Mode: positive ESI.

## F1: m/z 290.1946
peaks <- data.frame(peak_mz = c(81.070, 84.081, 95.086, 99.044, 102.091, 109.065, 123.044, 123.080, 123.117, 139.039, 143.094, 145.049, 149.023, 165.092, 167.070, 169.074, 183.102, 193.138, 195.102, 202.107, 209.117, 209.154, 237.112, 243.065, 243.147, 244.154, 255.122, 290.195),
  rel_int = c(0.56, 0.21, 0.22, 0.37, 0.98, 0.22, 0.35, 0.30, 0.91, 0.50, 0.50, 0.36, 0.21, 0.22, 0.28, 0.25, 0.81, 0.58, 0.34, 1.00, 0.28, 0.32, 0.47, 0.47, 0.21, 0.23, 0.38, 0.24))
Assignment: Ion formula probably C14H28NO5+. A better scan would help confirm this. Estimated probability 0.62. Elutes at 110 s.
Annotated peaks: 81.070 = C6H9+; 84.081 = C5H10N+; 95.086 = C7H11+; 99.044 = C5H7O2+; 102.091 = C5H12NO+; 109.065 = C7H9O+; 123.044 = C7H7O2+; 123.117 = C9H15+; 139.039 = C7H7O3+; 145.049 = C6H9O4+; 195.102 = C11H15O3+ loss of C3H13NO2; 202.107 = C9H16NO4+ loss of C5H12O; 209.117 = C12H17O3+ loss of C2H11NO2; 209.154 = C13H21O2+ loss of CH7NO3; 244.154 = C12H22NO4+ loss of C2H6O; 290.195 = C14H28NO5+ (precursor)

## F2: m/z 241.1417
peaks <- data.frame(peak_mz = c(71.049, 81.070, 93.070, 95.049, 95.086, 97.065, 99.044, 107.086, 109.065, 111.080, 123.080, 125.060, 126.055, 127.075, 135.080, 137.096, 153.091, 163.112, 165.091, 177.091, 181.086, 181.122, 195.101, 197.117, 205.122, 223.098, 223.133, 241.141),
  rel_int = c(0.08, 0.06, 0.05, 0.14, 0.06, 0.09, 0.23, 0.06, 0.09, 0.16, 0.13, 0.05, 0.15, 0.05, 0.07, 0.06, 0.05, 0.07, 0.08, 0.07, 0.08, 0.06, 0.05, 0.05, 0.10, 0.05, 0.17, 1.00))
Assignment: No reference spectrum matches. Formula candidates: C13H21O4+ (94% of fragment height). The first would be C13H20O4 as [M+H]+. If C13H21O4+: assigned ions: 223.133 C13H19O3+, 205.122 C13H17O2+, 197.117 C11H17O3+, 195.101 C11H15O3+, 181.122 C11H17O2+, 181.086 C10H13O3+, 177.091 C11H13O2+, 165.091 C10H13O2+, 163.112 C11H15O+, 153.091 C9H13O2+, 137.096 C9H13O+, 135.080 C9H11O+, 127.075 C7H11O2+, 125.060 C7H9O2+, 111.080 C7H11O+, 109.065 C7H9O+, 107.086 C8H11+, 99.044 C5H7O2+, 97.065 C6H9O+, 95.086 C7H11+, 95.049 C6H7O+, 93.070 C7H9+, 81.070 C6H9+, 71.049 C4H7O+. Elutes at 109 s.

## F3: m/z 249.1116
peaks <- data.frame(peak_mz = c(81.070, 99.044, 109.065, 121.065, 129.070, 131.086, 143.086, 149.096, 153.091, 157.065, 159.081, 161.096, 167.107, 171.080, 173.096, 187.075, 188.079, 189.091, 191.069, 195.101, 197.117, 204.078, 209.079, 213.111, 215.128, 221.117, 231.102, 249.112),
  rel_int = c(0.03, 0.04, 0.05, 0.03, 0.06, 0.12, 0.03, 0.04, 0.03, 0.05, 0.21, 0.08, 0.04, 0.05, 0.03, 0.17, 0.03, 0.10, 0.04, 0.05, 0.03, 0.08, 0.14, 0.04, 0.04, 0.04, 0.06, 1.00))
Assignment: C14H17O4+; most likely C14H16O4 as [M+H]+. No structure assigned. Estimated probability 0.71. Elutes at 111 s.
Annotated peaks: 81.070 = C6H9+; 99.044 = C5H7O2+; 109.065 = C7H9O+; 121.065 = C8H9O+; 129.070 = C10H9+; 131.086 = C10H11+; 143.086 = C11H11+; 149.096 = C10H13O+; 153.091 = C9H13O2+ loss of C5H4O2; 157.065 = C11H9O+ loss of C3H8O3; 159.081 = C11H11O+ loss of C3H6O3; 161.096 = C11H13O+ loss of C3H4O3; 167.107 = C10H15O2+ loss of C4H2O2; 171.080 = C12H11O+ loss of C2H6O3; 173.096 = C12H13O+ loss of C2H4O3; 187.075 = C12H11O2+ loss of C2H6O2; 189.091 = C12H13O2+ loss of C2H4O2; 195.101 = C11H15O3+ loss of C3H2O; 204.078 = C12H12O3+•; 221.117 = C13H17O3+ loss of CO; 231.102 = C14H15O3+ loss of H2O; 249.112 = C14H17O4+ (precursor)

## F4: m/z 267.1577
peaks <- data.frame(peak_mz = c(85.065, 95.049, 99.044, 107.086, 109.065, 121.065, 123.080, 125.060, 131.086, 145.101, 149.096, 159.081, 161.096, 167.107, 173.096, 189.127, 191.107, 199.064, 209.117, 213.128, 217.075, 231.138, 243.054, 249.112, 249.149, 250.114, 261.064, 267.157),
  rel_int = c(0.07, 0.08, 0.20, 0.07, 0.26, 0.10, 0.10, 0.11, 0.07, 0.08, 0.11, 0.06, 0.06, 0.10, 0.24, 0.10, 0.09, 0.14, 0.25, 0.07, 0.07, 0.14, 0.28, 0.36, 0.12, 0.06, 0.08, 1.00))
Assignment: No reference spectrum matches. No confident formula. Neutral losses: H2O to 249.149, 2 H2O to 231.138, 3 H2O to 213.128. By mass alone: 145.101 C11H13+, 131.086 C10H11+, 107.086 C8H11+. Elutes at 112 s.

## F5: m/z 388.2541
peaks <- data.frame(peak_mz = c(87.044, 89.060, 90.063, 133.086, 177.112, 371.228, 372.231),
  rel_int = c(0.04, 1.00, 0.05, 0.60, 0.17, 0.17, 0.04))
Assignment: [M+NH4]+ of C16H34O9, probably Octaethylene glycol, OCCOCCOCCOCCOCCOCCOCCOCCO. Class: Organooxygen compounds. Estimated probability 0.89. Elutes at 110 s.
Annotated peaks: 87.044 = C4H7O2+; 89.060 = C4H9O2+ (piece *CCOCCO); 133.086 = C6H13O3+ (piece *CCOCCOCCO); 177.112 = C8H17O4+ (piece *CCOCCOCCOCCO); 371.228 = C16H35O9+ loss of NH3
Ranked candidates for C16H34O9 [M+NH4]+: Octaethylene glycol, OCCOCCOCCOCCOCCOCCOCCOCCO: 0.89; other: 0.11

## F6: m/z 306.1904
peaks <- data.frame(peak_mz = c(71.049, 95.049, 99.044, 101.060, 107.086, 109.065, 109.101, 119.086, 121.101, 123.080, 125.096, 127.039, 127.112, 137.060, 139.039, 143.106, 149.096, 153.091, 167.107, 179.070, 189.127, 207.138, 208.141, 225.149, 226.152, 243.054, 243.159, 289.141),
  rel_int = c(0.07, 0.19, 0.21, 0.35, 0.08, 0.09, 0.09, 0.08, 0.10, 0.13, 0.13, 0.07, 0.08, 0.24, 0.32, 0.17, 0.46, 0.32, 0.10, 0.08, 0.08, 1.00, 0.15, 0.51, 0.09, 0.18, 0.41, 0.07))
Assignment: C14H28NO6+; most likely C14H24O6 as [M+NH4]+. No structure assigned. Estimated probability 0.87. Elutes at 111 s.
Annotated peaks: 71.049 = C4H7O+; 95.049 = C6H7O+; 99.044 = C5H7O2+; 101.060 = C5H9O2+; 107.086 = C8H11+; 109.065 = C7H9O+; 109.101 = C8H13+; 119.086 = C9H11+; 127.039 = C6H7O3+; 127.112 = C8H15O+; 137.060 = C8H9O2+; 139.039 = C7H7O3+; 143.106 = C8H15O2+; 149.096 = C10H13O+; 153.091 = C9H13O2+; 167.107 = C10H15O2+; 189.127 = C13H17O+; 207.138 = C13H19O2+ loss of CH9NO4; 225.149 = C13H21O3+ loss of CH7NO3; 243.159 = C13H23O4+ loss of CH5NO2

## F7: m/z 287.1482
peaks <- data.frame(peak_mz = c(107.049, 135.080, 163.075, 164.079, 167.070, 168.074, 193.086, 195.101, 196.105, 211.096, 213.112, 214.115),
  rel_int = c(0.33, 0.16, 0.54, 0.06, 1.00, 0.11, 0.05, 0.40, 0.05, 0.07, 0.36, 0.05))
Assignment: C14H23O6+; most likely C14H22O6 as [M+H]+. No structure assigned. Estimated probability 0.87. Elutes at 109 s.
Annotated peaks: 107.049 = C7H7O+; 135.080 = C9H11O+; 167.070 = C9H11O3+; 193.086 = C11H13O3+ loss of C3H10O3; 195.101 = C11H15O3+ loss of C3H8O3; 211.096 = C11H15O4+ loss of C3H8O2; 213.112 = C11H17O4+ loss of C3H6O2
Ranked candidates for C14H22O6 [M+H]+: COc1cc(CCCO)cc(OC)c1OC(CO)CO: 0.14; other: 0.86

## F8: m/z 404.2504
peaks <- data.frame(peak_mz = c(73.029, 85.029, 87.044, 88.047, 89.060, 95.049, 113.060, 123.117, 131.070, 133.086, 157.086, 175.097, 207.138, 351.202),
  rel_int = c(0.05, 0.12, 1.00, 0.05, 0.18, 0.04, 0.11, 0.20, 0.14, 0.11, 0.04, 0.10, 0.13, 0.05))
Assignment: Ion formula probably C16H38NO10+. This ion alone may not settle the call. Estimated probability 0.55. Elutes at 106 s.
Annotated peaks: 73.029 = C3H5O2+; 85.029 = C4H5O2+; 87.044 = C4H7O2+; 89.060 = C4H9O2+; 95.049 = C6H7O+; 113.060 = C6H9O2+; 123.117 = C9H15+; 131.070 = C6H11O3+; 133.086 = C6H13O3+; 157.086 = C8H13O3+; 175.097 = C8H15O4+; 207.138 = C13H19O2+; 351.202 = C16H31O8+ loss of 2 H2O + NH3

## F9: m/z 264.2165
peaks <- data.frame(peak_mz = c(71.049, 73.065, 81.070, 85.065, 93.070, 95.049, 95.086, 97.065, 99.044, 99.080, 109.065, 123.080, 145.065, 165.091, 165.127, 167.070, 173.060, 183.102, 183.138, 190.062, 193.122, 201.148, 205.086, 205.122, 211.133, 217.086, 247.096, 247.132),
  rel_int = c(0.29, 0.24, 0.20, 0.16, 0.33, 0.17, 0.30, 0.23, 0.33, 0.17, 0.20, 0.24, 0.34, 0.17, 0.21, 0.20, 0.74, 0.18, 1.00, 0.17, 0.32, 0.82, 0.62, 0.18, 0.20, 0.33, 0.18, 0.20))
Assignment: C13H30NO4+; most likely C13H26O4 as [M+NH4]+. No structure assigned. Estimated probability 0.73. Elutes at 107 s.
Annotated peaks: 71.049 = C4H7O+; 73.065 = C4H9O+; 81.070 = C6H9+; 85.065 = C5H9O+; 93.070 = C7H9+; 95.049 = C6H7O+; 95.086 = C7H11+; 97.065 = C6H9O+; 99.044 = C5H7O2+; 99.080 = C6H11O+; 109.065 = C7H9O+; 165.127 = C11H17O+ loss of C2H13NO3; 183.138 = C11H19O2+ loss of C2H11NO2; 201.148 = C11H21O3+ loss of C2H9NO

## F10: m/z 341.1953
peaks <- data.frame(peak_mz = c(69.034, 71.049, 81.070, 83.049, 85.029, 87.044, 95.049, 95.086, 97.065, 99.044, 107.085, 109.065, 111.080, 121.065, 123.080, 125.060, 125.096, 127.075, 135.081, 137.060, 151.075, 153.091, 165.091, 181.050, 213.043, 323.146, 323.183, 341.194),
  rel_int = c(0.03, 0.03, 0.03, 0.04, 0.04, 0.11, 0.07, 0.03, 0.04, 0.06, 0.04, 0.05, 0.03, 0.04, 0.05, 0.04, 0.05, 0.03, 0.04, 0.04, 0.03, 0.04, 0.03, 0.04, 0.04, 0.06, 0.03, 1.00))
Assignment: Ion formula probably C16H30NaO6+. A better scan would help confirm this. Estimated probability 0.54. Elutes at 108 s.
Annotated peaks: 69.034 = C4H5O+; 71.049 = C4H7O+; 81.070 = C6H9+; 83.049 = C5H7O+; 85.029 = C4H5O2+; 87.044 = C4H7O2+; 95.049 = C6H7O+; 95.086 = C7H11+; 97.065 = C6H9O+; 99.044 = C5H7O2+; 107.085 = C8H11+; 109.065 = C7H9O+; 111.080 = C7H11O+; 121.065 = C8H9O+; 125.060 = C7H9O2+; 127.075 = C7H11O2+; 135.081 = C9H11O+; 137.060 = C8H9O2+; 151.075 = C9H11O2+; 153.091 = C9H13O2+; 165.091 = C10H13O2+; 323.183 = C16H28NaO5+ loss of H2O; 341.194 = C16H30NaO6+ (precursor)

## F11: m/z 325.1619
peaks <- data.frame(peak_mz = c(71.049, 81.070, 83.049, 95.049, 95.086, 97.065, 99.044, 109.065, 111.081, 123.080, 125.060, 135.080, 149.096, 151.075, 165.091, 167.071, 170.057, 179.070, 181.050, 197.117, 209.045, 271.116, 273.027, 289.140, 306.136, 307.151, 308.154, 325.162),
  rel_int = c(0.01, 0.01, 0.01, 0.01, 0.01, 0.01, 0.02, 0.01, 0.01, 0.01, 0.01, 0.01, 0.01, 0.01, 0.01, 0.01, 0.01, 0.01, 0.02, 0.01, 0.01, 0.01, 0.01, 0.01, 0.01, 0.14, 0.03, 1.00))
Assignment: C15H26NaO6+; most likely C15H26O6 as [M+Na]+. No structure assigned. Estimated probability 0.90. Elutes at 108 s.
Annotated peaks: 71.049 = C4H7O+; 81.070 = C6H9+; 83.049 = C5H7O+; 95.049 = C6H7O+; 95.086 = C7H11+; 97.065 = C6H9O+; 99.044 = C5H7O2+; 109.065 = C7H9O+; 111.081 = C7H11O+; 125.060 = C7H9O2+; 135.080 = C9H11O+; 149.096 = C10H13O+; 151.075 = C9H11O2+; 165.091 = C10H13O2+; 167.071 = C9H11O3+; 197.117 = C11H17O3+; 307.151 = C15H24NaO5+ loss of H2O; 325.162 = C15H26NaO6+ (precursor)

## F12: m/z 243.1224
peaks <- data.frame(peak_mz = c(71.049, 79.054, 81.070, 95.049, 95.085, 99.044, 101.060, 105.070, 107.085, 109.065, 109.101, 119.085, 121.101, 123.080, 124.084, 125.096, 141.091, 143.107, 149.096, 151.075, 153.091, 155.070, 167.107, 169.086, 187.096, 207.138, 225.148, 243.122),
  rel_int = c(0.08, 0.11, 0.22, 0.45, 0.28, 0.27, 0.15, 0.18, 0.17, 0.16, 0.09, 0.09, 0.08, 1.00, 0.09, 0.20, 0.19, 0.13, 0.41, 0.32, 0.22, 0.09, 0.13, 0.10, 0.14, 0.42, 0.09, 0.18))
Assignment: C12H19O5+; most likely C12H18O5 as [M+H]+. No structure assigned. Estimated probability 0.87. Elutes at 110 s.
Annotated peaks: 71.049 = C4H7O+; 79.054 = C6H7+; 81.070 = C6H9+; 95.049 = C6H7O+; 95.085 = C7H11+; 99.044 = C5H7O2+; 101.060 = C5H9O2+; 105.070 = C8H9+; 107.085 = C8H11+; 109.065 = C7H9O+; 109.101 = C8H13+; 119.085 = C9H11+; 141.091 = C8H13O2+; 143.107 = C8H15O2+; 149.096 = C10H13O+ loss of C2H6O4; 151.075 = C9H11O2+ loss of C3H8O3; 153.091 = C9H13O2+ loss of C3H6O3; 155.070 = C8H11O3+ loss of C4H8O2; 167.107 = C10H15O2+ loss of C2H4O3; 169.086 = C9H13O3+ loss of C3H6O2; 187.096 = C9H15O4+ loss of C3H4O; 243.122 = C12H19O5+ (precursor)

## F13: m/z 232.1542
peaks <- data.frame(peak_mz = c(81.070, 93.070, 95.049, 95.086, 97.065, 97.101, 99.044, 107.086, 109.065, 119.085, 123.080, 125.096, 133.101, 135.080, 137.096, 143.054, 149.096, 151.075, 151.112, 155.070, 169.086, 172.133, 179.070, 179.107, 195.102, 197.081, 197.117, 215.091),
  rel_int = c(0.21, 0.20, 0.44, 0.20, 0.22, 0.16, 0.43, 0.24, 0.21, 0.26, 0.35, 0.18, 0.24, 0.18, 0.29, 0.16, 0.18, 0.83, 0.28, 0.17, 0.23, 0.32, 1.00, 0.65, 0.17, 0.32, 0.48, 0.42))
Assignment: The ion is C11H22NO4+. Estimated probability 0.94. Elutes at 107 s.
Annotated peaks: 81.070 = C6H9+; 93.070 = C7H9+; 95.049 = C6H7O+; 95.086 = C7H11+; 97.065 = C6H9O+; 97.101 = C7H13+; 99.044 = C5H7O2+; 107.086 = C8H11+; 109.065 = C7H9O+; 119.085 = C9H11+; 133.101 = C10H13+ loss of CH9NO4; 135.080 = C9H11O+ loss of C2H11NO3; 137.096 = C9H13O+ loss of C2H9NO3; 149.096 = C10H13O+ loss of CH9NO3; 151.075 = C9H11O2+ loss of C2H11NO2; 151.112 = C10H15O+ loss of CH7NO3; 155.070 = C8H11O3+ loss of C3H11NO; 169.086 = C9H13O3+ loss of C2H9NO; 172.133 = C9H18NO2+ loss of C2H4O2; 179.107 = C11H15O2+ loss of 2 H2O + NH3; 197.117 = C11H17O3+ loss of H2O + NH3

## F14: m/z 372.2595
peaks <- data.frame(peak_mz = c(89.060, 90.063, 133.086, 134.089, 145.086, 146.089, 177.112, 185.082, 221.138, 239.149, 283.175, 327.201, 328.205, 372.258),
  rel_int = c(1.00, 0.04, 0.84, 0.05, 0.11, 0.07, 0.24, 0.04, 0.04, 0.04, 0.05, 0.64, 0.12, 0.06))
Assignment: C16H38NO8+; most likely C16H34O8 as [M+NH4]+. No structure assigned. Class: Organooxygen compounds. Estimated probability 0.86. Elutes at 104 s.
Annotated peaks: 89.060 = C4H9O2+; 133.086 = C6H13O3+; 145.086 = C7H13O3+; 177.112 = C8H17O4+; 185.082 = C9H13O4+; 239.149 = C10H23O6+; 283.175 = C12H27O7+ loss of C4H11NO; 327.201 = C14H31O8+ loss of C2H7N; 372.258 = C16H38NO8+ (precursor)
Ranked candidates for C16H34O8 [M+NH4]+: CCOCCOCCOCCOCCOCCOCCOCCO: 0.30; CCC(O)COCCOCCOCCOCCOCCOCCO: 0.05; other: 0.65

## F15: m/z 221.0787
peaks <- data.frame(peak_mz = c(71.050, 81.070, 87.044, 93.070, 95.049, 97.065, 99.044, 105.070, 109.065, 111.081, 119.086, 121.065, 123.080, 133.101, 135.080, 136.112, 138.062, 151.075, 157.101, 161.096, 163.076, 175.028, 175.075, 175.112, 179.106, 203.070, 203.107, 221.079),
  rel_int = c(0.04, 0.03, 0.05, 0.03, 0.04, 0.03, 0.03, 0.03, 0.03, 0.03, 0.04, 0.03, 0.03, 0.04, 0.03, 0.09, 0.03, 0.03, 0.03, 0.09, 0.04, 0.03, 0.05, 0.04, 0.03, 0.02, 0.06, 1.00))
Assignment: C10H14NaO4+; most likely C10H14O4 as [M+Na]+. No structure assigned. A better scan would help confirm this. Estimated probability 0.73. Elutes at 106 s.
Annotated peaks: 71.050 = C4H7O+; 81.070 = C6H9+; 87.044 = C4H7O2+; 93.070 = C7H9+; 95.049 = C6H7O+; 97.065 = C6H9O+; 99.044 = C5H7O2+; 105.070 = C8H9+; 109.065 = C7H9O+; 111.081 = C7H11O+; 119.086 = C9H11+; 121.065 = C8H9O+; 135.080 = C9H11O+ loss of CH3NaO3; 151.075 = C9H11O2+ loss of CH3NaO2; 163.076 = C10H11O2+ loss of H3NaO2; 221.079 = C10H14NaO4+ (precursor)

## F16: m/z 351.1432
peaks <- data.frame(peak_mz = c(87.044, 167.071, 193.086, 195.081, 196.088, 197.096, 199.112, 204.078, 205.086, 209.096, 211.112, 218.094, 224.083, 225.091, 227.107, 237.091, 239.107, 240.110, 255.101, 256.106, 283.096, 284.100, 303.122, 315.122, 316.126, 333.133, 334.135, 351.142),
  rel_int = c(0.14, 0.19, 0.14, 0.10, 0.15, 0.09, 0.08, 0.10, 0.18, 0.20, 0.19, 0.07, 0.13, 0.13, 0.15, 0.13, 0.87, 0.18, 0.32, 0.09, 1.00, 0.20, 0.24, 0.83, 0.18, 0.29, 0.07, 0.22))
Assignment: Ion formula probably C18H23O7+. This spectrum alone may not be enough to confirm it. Estimated probability 0.55. Elutes at 112 s.
Annotated peaks: 87.044 = C4H7O2+; 167.071 = C9H11O3+; 193.086 = C11H13O3+; 196.088 = C14H12O+•; 197.096 = C14H13O+; 199.112 = C14H15O+; 205.086 = C12H13O3+; 209.096 = C15H13O+; 211.112 = C15H15O+; 224.083 = C15H12O2+•; 225.091 = C15H13O2+; 227.107 = C15H15O2+; 237.091 = C16H13O2+; 239.107 = C16H15O2+; 255.101 = C16H15O3+ loss of C2H8O4; 283.096 = C17H15O4+ loss of CH8O3; 303.122 = C17H19O5+ loss of CH4O2; 315.122 = C18H19O5+ loss of 2 H2O; 333.133 = C18H21O6+ loss of H2O; 351.142 = C18H23O7+ (precursor)

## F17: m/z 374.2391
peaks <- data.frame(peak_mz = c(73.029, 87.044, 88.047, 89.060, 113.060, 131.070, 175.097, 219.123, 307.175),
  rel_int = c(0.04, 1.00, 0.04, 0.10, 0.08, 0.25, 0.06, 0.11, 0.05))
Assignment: Ion formula probably C15H36NO9+. Estimated probability 0.66. Elutes at 107 s.
Annotated peaks: 73.029 = C3H5O2+; 87.044 = C4H7O2+; 89.060 = C4H9O2+; 113.060 = C6H9O2+; 131.070 = C6H11O3+; 175.097 = C8H15O4+; 307.175 = C14H27O7+ loss of CH9NO2
Ranked candidates for C15H32O9 [M+NH4]+: COC(O)COCCOCCOCCOCCOCCOCCO: 0.41; other: 0.59

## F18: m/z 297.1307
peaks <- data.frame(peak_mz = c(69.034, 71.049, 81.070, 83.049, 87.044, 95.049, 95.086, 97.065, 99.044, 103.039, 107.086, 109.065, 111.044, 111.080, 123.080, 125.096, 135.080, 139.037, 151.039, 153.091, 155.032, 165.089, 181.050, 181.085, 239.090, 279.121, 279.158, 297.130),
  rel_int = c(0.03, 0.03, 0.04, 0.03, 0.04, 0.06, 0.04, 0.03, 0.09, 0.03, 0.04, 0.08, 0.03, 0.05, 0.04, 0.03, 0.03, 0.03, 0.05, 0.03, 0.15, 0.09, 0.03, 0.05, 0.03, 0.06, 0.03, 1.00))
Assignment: C13H22NaO6+; most likely C13H22O6 as [M+Na]+. No structure assigned. Estimated probability 0.86. Elutes at 107 s.
Annotated peaks: 69.034 = C4H5O+; 71.049 = C4H7O+; 81.070 = C6H9+; 83.049 = C5H7O+; 87.044 = C4H7O2+; 95.049 = C6H7O+; 95.086 = C7H11+; 97.065 = C6H9O+; 99.044 = C5H7O2+; 103.039 = C4H7O3+; 107.086 = C8H11+; 109.065 = C7H9O+; 111.044 = C6H7O2+; 111.080 = C7H11O+; 135.080 = C9H11O+; 139.037 = C5H8NaO3+; 151.039 = C8H7O3+; 153.091 = C9H13O2+; 155.032 = C5H8NaO4+; 165.089 = C8H14NaO2+; 181.085 = C10H13O3+; 279.121 = C13H20NaO5+ loss of H2O; 297.130 = C13H22NaO6+ (precursor)

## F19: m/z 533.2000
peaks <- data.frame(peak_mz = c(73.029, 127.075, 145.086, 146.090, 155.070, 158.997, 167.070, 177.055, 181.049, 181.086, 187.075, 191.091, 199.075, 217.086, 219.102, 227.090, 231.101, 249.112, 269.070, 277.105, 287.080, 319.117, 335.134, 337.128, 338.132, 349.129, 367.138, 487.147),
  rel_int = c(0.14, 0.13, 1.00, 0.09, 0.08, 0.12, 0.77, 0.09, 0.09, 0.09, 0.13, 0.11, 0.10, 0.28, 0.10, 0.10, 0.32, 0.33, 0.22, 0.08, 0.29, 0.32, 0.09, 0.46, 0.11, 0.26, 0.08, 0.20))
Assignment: The ion is C27H33O11+. A better scan would help confirm this. Estimated probability 0.94. Elutes at 109 s.
Annotated peaks: 73.029 = C3H5O2+; 127.075 = C7H11O2+; 145.086 = C7H13O3+; 155.070 = C8H11O3+; 167.070 = C9H11O3+; 177.055 = C10H9O3+; 181.049 = C9H9O4+; 181.086 = C10H13O3+; 187.075 = C12H11O2+; 191.091 = C8H15O5+; 199.075 = C13H11O2+; 217.086 = C13H13O3+; 219.102 = C13H15O3+; 227.090 = C11H15O5+; 231.101 = C14H15O3+; 249.112 = C14H17O4+; 319.117 = C17H19O6+; 335.134 = C14H23O9+; 337.128 = C17H21O7+; 349.129 = C18H21O7+; 367.138 = C18H23O8+

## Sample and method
Sample origin: Homo sapiens
MS platform: Q Exactive
Material: arm skin swab
Method: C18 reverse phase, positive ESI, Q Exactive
Extract: ethanol-water (9:1)
Time: day 1
Tags: SEED, untargeted metabolomics, fecal
Repository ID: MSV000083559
